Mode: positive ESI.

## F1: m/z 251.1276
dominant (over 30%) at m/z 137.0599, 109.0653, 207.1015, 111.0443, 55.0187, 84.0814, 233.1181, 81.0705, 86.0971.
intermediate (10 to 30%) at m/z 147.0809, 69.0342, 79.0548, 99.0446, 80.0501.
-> Neutral losses: H2O to 233.1181. Low-mass fragments fit 111.0443 C6H7O2+, 109.0653 C7H9O+, 99.0446 C5H7O2+, 86.0971 C5H12N+, 84.0814 C5H10N+, 81.0705 C6H9+, 80.0501 C5H6N+, 79.0548 C6H7+, 69.0342 C4H5O+. Commonly read as 86.0971 (leucine or isoleucine immonium), 84.0814 (lysine or pipecolate immonium), though other structures fit. Elutes at 0.9 min.

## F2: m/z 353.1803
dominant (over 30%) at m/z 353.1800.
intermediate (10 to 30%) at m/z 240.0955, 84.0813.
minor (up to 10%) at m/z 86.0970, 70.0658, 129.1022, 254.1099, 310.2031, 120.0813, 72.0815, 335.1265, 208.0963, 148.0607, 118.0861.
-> Low-mass fragments fit 148.0607 C5H10NO4+, 129.1022 C6H13N2O+, 120.0813 C8H10N+, 118.0861 C5H12NO2+, 86.0970 C5H12N+, 84.0813 C5H10N+, 72.0815 C4H10N+, 70.0658 C4H8N+. Commonly read as 120.0813 (phenylalanine immonium), 86.0970 (leucine or isoleucine immonium), 84.0813 (lysine or pipecolate immonium), though other structures fit. Elutes at 0.8 min.

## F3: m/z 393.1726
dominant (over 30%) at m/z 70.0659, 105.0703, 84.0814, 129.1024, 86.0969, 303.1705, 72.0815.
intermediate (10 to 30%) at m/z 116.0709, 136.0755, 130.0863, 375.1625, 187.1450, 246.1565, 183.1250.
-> Neutral losses: H2O to 375.1625. Low-mass fragments fit 130.0863 C6H12NO2+, 129.1024 C6H13N2O+, 116.0709 C5H10NO2+, 105.0703 C8H9+, 86.0969 C5H12N+, 84.0814 C5H10N+, 72.0815 C4H10N+, 70.0659 C4H8N+. Commonly read as 86.0969 (leucine or isoleucine immonium), 84.0814 (lysine or pipecolate immonium), 70.0659 (proline immonium), though other structures fit. Tentative formulas, best first: C13H25N6O8+ (score 0.13, explains 90%). Elutes at 0.6 min.

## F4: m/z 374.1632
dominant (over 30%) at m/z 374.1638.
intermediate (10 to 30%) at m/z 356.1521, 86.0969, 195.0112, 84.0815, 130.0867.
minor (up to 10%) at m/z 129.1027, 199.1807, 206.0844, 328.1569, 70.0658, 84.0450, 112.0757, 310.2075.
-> Low-mass fragments fit 130.0867 C6H12NO2+, 129.1027 C6H13N2O+, 112.0757 C6H10NO+, 86.0969 C5H12N+, 84.0815 C5H10N+, 84.0450 C4H6NO+, 70.0658 C4H8N+. Commonly read as 86.0969 (leucine or isoleucine immonium), 84.0815 (lysine or pipecolate immonium), 84.0450 (glutamate or glutamine fragment), though other structures fit. Elutes at 1.0 min.

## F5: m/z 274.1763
dominant (over 30%) at m/z 129.1023 [C6H13N2O+], 86.0971 [C5H12N+], 72.0814 [C4H10N+], 84.0814 [C5H10N+].
intermediate (10 to 30%) at m/z 115.0868 [C5H11N2O+], 70.0658 [C4H8N+], 157.0971 [C7H13N2O2+], 192.1385, 196.1083 [C9H14N3O2+ (C3H10O2 lost)], 84.0450 [C4H6NO+], 175.1189, 143.0816 [C6H11N2O2+], 230.1001, 110.0720 [C5H8N3+].
-> Tentative composition C12H24N3O4+. Likely class: Carboxylic acids and derivatives. Estimated probability 0.55. Elutes at 0.8 min.
Chance of each structure for C12H23N3O4 [M+H]+: Gly-Val-Val, CC(C)C(NC(=O)C(NC(=O)CN)C(C)C)C(=O)O 15% | CC(C)CC(NC(N)=O)C(=O)NC(C(=O)O)C(C)C 4% | something else 81%

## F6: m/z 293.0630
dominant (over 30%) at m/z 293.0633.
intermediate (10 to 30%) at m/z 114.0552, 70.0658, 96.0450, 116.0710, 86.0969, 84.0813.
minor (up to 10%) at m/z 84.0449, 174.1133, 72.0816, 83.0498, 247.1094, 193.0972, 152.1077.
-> Low-mass fragments fit 116.0710 C5H10NO2+, 114.0552 C5H8NO2+, 86.0969 C5H12N+, 84.0813 C5H10N+, 84.0449 C4H6NO+, 83.0498 C5H7O+, 72.0816 C4H10N+, 70.0658 C4H8N+. Commonly read as 86.0969 (leucine or isoleucine immonium), 84.0813 (lysine or pipecolate immonium), 84.0449 (glutamate or glutamine fragment), though other structures fit. Elutes at 0.8 min.

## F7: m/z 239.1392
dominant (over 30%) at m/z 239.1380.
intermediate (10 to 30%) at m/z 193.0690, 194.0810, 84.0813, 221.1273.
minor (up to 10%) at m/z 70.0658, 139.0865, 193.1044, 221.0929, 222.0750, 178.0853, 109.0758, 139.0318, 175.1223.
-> Neutral losses: C2H7N to 194.0810. Low-mass fragments fit 109.0758 C6H9N2+, 84.0813 C5H10N+, 70.0658 C4H8N+. Commonly read as 84.0813 (lysine or pipecolate immonium), 70.0658 (proline immonium), though other structures fit. Elutes at 0.6 min.

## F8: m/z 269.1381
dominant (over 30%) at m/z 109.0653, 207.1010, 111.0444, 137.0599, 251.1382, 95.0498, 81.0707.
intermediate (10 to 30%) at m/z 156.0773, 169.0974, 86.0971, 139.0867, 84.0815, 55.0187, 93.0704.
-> Low-mass fragments fit 156.0773 C6H10N3O2+, 139.0867 C7H11N2O+, 111.0444 C6H7O2+, 109.0653 C7H9O+, 95.0498 C6H7O+, 93.0704 C7H9+, 86.0971 C5H12N+, 84.0815 C5H10N+, 81.0707 C6H9+. Commonly read as 86.0971 (leucine or isoleucine immonium), 84.0815 (lysine or pipecolate immonium), though other structures fit. Elutes at 0.9 min.

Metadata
Organism: Homo sapiens
MS platform: Q Exactive
Extract: methanol-water (1:1)
Material: feces
Time: visit T2
Clinical group: rheumatoid arthritis
Treatment: anti-inflammatory diet
Method: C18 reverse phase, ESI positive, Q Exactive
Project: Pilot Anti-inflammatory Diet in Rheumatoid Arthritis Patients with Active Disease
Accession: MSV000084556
